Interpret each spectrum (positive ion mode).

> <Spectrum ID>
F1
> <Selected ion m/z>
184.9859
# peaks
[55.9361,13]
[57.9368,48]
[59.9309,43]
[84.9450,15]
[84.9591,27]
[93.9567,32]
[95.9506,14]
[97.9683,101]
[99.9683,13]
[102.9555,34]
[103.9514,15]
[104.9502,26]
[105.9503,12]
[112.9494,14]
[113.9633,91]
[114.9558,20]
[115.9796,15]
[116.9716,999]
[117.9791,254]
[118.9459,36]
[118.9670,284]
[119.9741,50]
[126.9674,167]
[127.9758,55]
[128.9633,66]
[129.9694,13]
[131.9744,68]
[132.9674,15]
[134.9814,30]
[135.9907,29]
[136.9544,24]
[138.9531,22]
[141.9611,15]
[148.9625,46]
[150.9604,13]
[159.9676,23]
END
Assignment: Likely inorganic or metal-containing ion. Confidence 0.80. Retention 794 s.

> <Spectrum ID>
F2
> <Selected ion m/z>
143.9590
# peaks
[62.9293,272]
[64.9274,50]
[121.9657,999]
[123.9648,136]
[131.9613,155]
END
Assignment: Likely inorganic or metal-containing ion. Confidence 0.80. Retention 776 s.

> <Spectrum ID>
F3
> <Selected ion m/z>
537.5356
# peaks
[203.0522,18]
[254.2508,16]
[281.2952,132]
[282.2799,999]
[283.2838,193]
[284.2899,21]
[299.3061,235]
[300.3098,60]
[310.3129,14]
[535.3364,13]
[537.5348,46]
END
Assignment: [M+H]+ of C34H68N2O2; a weak lead is N-[2-(hexadecanoylamino)ethyl]hexadecanamide, CCCCCCCCCCCCCCCC(=O)NCCNC(=O)CCCCCCCCCCCCCCC or something close to it. Likely class: Fatty Acyls. Confidence 0.68. Retention 719 s.
Assigned peaks: 537.5348 = precursor; 299.3061 = C18H39N2O+; 282.2799 = C18H36NO+; 281.2952 = C18H37N2+
Chance of each structure for C34H68N2O2 [M+H]+: 0.68 N-[2-(hexadecanoylamino)ethyl]hexadecanamide, CCCCCCCCCCCCCCCC(=O)NCCNC(=O)CCCCCCCCCCCCCCC; 0.32 none of these

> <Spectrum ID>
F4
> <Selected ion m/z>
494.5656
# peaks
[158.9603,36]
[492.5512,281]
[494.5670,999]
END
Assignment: Ion formula probably C34H72N+. Retention 741 s.

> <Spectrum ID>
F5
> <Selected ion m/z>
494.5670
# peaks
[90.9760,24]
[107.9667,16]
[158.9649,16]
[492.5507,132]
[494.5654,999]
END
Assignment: Ion formula C34H72N+; adduct and structure open. Retention 760 s.

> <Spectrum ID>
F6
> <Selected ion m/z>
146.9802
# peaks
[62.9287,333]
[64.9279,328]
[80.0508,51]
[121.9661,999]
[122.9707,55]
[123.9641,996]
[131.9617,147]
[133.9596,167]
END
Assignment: Likely inorganic or metal-containing ion. Confidence 0.80. Retention 789 s.

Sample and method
Acquired on: maXis
Study design: Global FoodOmics survey of fruit and vegetable metabolomes from many different foods, extracted with ethanol and profiled by untargeted LC-MS/MS. Each food item is a separate sample, with blanks and a standard mix as controls.
Method: C18 RP-UHPLC positive maXis
Run type: blank
Dataset: GFOP - Food - Plate16 fruit/veg
Keywords: Global FoodOmics, GFOP, food, fruit, vegetable, metabolome
